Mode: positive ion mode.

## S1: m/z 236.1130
84.0450,0.272 <C4H6NO+>
96.0448,0.105 <C5H6NO+>
97.0289,0.074 <C5H5O2+>
98.0605,0.143 <C5H8NO+>
99.0446,0.068 <C5H7O2+>
109.0287,0.065 <C6H5O2+>
126.0552,0.781 <C6H8NO2+>
138.0550,1.000 <C7H8NO2+ (C2H10O4 lost)>
144.0656,0.422 <C6H10NO3+ (C3H8O3 lost)>
159.0652,0.926 <C7H11O4+ (C2H7NO2 lost)>
168.0656,0.271 <C8H10NO3+ (CH8O3 lost)>
186.0761,0.262 <C8H12NO4+ (CH6O2 lost)>
190.0853,0.089
204.0863,0.271 <C8H14NO5+ (CH4O lost)>
204.1026,0.101
218.0829,0.122
218.1186,0.187
218.1528,0.073
ID: C9H18NO6+; most likely C9H17NO6 as [M+H]+. No structure assigned. RT 0.7 min.

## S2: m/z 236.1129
84.0450,0.237 <C4H6NO+>
96.0449,0.090 <C5H6NO+>
97.0289,0.053 <C5H5O2+>
98.0604,0.120 <C5H8NO+>
126.0551,0.656 <C6H8NO2+>
127.0390,0.048 <C6H7O3+>
138.0550,1.000 <C7H8NO2+ (C2H10O4 lost)>
144.0655,0.369 <C6H10NO3+ (C3H8O3 lost)>
159.0651,0.235 <C7H11O4+ (C2H7NO2 lost)>
168.0654,0.244 <C8H10NO3+ (CH8O3 lost)>
186.0761,0.266 <C8H12NO4+ (CH6O2 lost)>
204.0865,0.243 <C8H14NO5+ (CH4O lost)>
218.1020,0.044 <C9H16NO5+ (H2O lost)>
ID: Likely Methyl 2-acetamido-2-deoxy-glucopyranoside, COC1OC(CO)C(O)C(O)C1NC(C)=O or a close isomer (C9H17NO6, [M+H]+). RT 0.9 min.

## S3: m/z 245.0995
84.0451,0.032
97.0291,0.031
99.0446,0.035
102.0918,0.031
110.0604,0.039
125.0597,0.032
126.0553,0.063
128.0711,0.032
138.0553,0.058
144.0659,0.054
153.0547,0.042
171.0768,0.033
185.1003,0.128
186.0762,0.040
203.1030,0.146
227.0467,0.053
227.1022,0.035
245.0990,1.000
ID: Tentative composition C9H18NaO6+. The call may need more than this one scan. RT 1.0 min.

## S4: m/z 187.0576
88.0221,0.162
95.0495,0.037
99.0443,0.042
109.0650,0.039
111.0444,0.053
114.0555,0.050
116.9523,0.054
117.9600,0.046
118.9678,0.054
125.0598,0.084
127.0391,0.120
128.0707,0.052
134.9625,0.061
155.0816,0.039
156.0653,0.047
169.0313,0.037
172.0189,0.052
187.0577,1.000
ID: Tentative composition C6H12NaO5+. A better scan would help confirm this. RT 0.9 min.

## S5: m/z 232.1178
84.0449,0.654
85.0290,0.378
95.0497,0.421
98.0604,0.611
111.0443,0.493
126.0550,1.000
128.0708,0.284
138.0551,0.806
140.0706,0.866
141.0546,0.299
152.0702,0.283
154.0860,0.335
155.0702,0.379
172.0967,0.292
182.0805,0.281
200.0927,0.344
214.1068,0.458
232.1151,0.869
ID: Neutral losses: H2O to 214.1068, CH4O to 200.0927, C2H4O2 to 172.0967, C3H9NO2 to 141.0546. Small ions: 155.0702 C8H11O3+, 141.0546 C7H9O3+, 140.0706 C7H10NO2+, 128.0708 C6H10NO2+, 126.0550 C6H8NO2+, 111.0443 C6H7O2+, 98.0604 C5H8NO+, 95.0497 C6H7O+, 85.0290 C4H5O2+, 84.0449 C4H6NO+. Possible markers: 84.0449 (glutamate or glutamine fragment). No formula scored well. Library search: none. RT 1.0 min.

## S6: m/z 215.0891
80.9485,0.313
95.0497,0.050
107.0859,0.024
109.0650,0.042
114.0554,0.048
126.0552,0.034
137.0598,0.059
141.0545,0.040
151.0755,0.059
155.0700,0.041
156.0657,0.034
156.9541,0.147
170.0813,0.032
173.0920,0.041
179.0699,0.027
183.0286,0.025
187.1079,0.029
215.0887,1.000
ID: Tentative composition C8H16NaO5+. The call may need more than this one scan. RT 0.7 min.

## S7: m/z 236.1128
84.0450,0.145 <C4H6NO+>
96.0449,0.061 <C5H6NO+>
97.0288,0.062 <C5H5O2+>
98.0604,0.083 <C5H8NO+>
99.0444,0.041 <C5H7O2+>
126.0551,0.414 <C6H8NO2+>
138.0550,0.610 <C7H8NO2+ (C2H10O4 lost)>
144.0656,0.222 <C6H10NO3+ (C3H8O3 lost)>
159.0652,1.000 <C7H11O4+ (C2H7NO2 lost)>
168.0655,0.161 <C8H10NO3+ (CH8O3 lost)>
186.0761,0.158 <C8H12NO4+ (CH6O2 lost)>
204.0865,0.173 <C8H14NO5+ (CH4O lost)>
ID: C9H18NO6+; most likely C9H17NO6 as [M+H]+. No structure assigned. RT 0.8 min.

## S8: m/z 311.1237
124.0760,0.066 <C7H10NO+>
138.0555,0.046 <C7H8NO2+>
206.0833,0.043
206.1174,0.045 <C12H16NO2+>
231.1129,0.050 <C13H15N2O2+ (CH4O4 lost)>
247.1080,0.085 <C13H15N2O3+ (CH2O2 + H2O lost)>
249.1238,0.081 <C13H17N2O3+ (CH2O3 lost)>
251.1033,0.057 <C12H15N2O4+ (C2H4O2 lost)>
265.1172,0.113
267.1347,0.044 <C13H19N2O4+ (CO2 lost)>
275.1022,0.085
276.0870,0.050 <C14H14NO5+ (H2O + NH3 lost)>
279.0992,0.047
293.1133,0.303 <C14H17N2O5+ (H2O lost)>
293.1503,0.115
294.0983,0.123 <C14H16NO6+ (NH3 lost)>
294.1356,0.054
311.1245,1.000 <C14H19N2O6+ (precursor)>
ID: C14H19N2O6+; most likely C14H18N2O6 as [M+H]+. No structure assigned. RT 1.0 min.

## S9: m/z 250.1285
96.0448,0.096 <C5H6NO+>
97.0287,0.057 <C5H5O2+>
98.0604,0.068 <C5H8NO+>
126.0551,0.195 <C6H8NO2+>
138.0550,1.000 <C7H8NO2+>
140.0707,0.053 <C7H10NO2+>
158.0812,0.046 <C7H12NO3+ (C3H8O3 lost)>
168.0655,0.294 <C8H10NO3+ (C2H10O3 lost)>
182.0811,0.052 <C9H12NO3+ (CH8O3 lost)>
200.0916,0.066 <C9H14NO4+ (CH6O2 lost)>
218.1018,0.113 <C9H16NO5+ (CH4O lost)>
232.0979,0.053
ID: [M+H]+ of C10H19NO6; a weak lead is COC1OC(CO)C(OC)C(O)C1NC(C)=O or something close to it. RT 0.9 min.

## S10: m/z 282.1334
115.0392,0.040 <C5H7O3+>
127.0392,0.113 <C6H7O3+>
149.0962,0.046 <C10H13O+>
151.0755,0.045 <C9H11O2+>
169.0496,0.046 <C8H9O4+>
178.0862,0.062 <C10H12NO2+>
194.1171,0.069 <C11H16NO2+ (C3H4O3 lost)>
197.0443,0.130 <C9H9O5+ (C5H11N lost)>
218.1184,0.042 <C13H16NO2+ (CH2O2 + H2O lost)>
222.1138,0.039 <C12H16NO3+ (C2H4O2 lost)>
224.0910,0.061
236.0923,0.037 <C12H14NO4+ (C2H6O lost)>
236.1282,0.164 <C13H18NO3+ (CH2O2 lost)>
240.1225,0.037
264.0838,0.085
264.1204,0.065
265.1184,0.037
282.1342,1.000 <C14H20NO5+ (precursor)>
ID: [M+H]+ of C14H19NO5; a weak lead is CC(=O)CC(C)NC(Cc1ccc(O)c(O)c1)C(=O)O or something close to it. RT 1.0 min.

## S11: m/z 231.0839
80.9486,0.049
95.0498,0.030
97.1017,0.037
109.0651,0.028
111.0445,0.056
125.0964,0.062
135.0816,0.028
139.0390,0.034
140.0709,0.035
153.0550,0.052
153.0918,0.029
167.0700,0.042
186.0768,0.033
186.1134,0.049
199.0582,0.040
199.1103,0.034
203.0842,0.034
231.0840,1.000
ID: Tentative composition C8H16NaO6+. This ion alone may not settle the call. RT 0.8 min.

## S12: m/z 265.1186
80.9483,0.028
84.0448,0.027 <C4H6NO+>
127.0390,0.034 <C6H7O3+>
130.0501,0.078 <C5H8NO3+>
170.0810,0.032 <C8H12NO3+ (C5H5NO lost)>
188.0924,0.039 <C8H14NO4+ (C5H3N lost)>
203.0544,0.034
203.1189,0.032 <C12H15N2O+ (CH2O3 lost)>
219.1138,0.055 <C12H15N2O2+ (CH2O2 lost)>
220.0966,0.027 <C12H14NO3+ (CH3NO lost)>
227.9354,0.035
229.0986,0.035 <C13H13N2O2+ (2 H2O lost)>
233.0914,0.047
233.1287,0.026
247.1080,0.250 <C13H15N2O3+ (H2O lost)>
247.1444,0.092
248.0910,0.044
265.1194,1.000 <C13H17N2O4+ (precursor)>
ID: C13H17N2O4+; most likely C13H16N2O4 as [M+H]+. No structure assigned. RT 0.7 min.

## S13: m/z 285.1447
80.9482,0.023
138.0917,0.015 <C8H12NO+>
151.0755,0.015 <C9H11O2+>
164.9205,0.227
193.0491,0.017 <C10H9O4+ (C3H12N2O lost)>
197.0921,0.131 <C9H13N2O3+ (C4H8O2 lost)>
224.1152,0.042 <C11H16N2O3+•>
225.1235,0.055 <C11H17N2O3+ (C2H4O2 lost)>
226.1298,0.033
239.1033,0.104 <C11H15N2O4+ (C2H6O lost)>
239.1384,0.056
252.1105,0.078 <C12H16N2O4+•>
253.1201,0.035
267.0999,0.021
267.1335,0.029 <C13H19N2O4+ (H2O lost)>
268.1190,0.041 <C13H18NO5+ (NH3 lost)>
270.1211,0.130 <C12H18N2O5+•>
285.1449,1.000 <C13H21N2O5+ (precursor)>
ID: Tentative composition C13H21N2O5+. RT 0.8 min.

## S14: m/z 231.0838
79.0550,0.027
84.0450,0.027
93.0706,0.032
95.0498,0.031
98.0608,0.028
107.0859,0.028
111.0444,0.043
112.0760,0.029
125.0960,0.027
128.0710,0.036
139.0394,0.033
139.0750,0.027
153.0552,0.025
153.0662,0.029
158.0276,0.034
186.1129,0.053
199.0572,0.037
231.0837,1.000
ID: The ion is C8H16NaO6+. This ion alone may not settle the call. RT 1.0 min.

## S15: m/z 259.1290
80.9484,0.082
100.0762,0.024 <C5H10NO+>
138.0548,0.025 <C7H8NO2+>
140.0701,0.024 <C7H10NO2+>
156.9538,0.054
163.0749,0.025 <C10H11O2+ (CH8N2O3 lost)>
184.0842,0.158 <C8H12N2O3+•>
185.0925,0.046 <C8H13N2O3+ (C3H6O2 lost)>
199.1080,0.039 <C9H15N2O3+ (C2H4O2 lost)>
212.0781,0.027
213.0881,0.067 <C9H13N2O4+ (C2H6O lost)>
217.1188,0.118 <C9H17N2O4+ (C2H2O lost)>
223.1071,0.028
227.0524,0.034
241.1182,0.030 <C11H17N2O4+ (H2O lost)>
242.1029,0.023 <C11H16NO5+ (NH3 lost)>
244.1057,0.186 <C10H16N2O5+•>
259.1288,1.000 <C11H19N2O5+ (precursor)>
ID: C11H19N2O5+; most likely C11H18N2O5 as [M+H]+. No structure assigned. RT 0.8 min.

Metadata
Instrument: Q Exactive
Method: acidic mobile phase
Run type: pooled QC
Data set: 2D-DOM I
